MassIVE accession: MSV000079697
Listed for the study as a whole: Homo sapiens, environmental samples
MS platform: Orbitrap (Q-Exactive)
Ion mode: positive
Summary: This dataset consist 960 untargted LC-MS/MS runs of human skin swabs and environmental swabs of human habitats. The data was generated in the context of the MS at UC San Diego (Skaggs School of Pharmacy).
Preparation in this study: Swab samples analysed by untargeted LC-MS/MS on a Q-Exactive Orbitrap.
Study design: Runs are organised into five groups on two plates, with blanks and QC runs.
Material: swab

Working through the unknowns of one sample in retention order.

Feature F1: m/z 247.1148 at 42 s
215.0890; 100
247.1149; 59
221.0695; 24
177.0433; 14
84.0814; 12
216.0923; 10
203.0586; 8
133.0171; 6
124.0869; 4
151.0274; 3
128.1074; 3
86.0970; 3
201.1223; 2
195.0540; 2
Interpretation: Losses from the precursor: CH4O to 215.0890.

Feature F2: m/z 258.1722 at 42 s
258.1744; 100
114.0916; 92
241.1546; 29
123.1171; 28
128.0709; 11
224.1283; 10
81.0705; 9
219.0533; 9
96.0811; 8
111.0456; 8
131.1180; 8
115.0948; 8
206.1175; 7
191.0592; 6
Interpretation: Best ion formula, uncertain: C10H26NO6+. What was isolated is the M+2 isotope of that ion. (p = 0.50)

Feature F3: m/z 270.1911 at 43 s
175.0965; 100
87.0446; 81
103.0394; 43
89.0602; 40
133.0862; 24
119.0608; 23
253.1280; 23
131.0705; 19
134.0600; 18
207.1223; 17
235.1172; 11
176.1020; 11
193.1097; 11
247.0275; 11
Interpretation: Ion C11H28NO6+, likely [M+NH4]+ of C11H24O6; structure open. This scan alone may not settle the call. (p = 0.74).
Fragment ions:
87.0446 C4H7O2+
89.0602 C4H9O2+
103.0394 C4H7O3+
131.0705 C6H11O3+
175.0965 C8H15O4+
207.1223 C9H19O5+
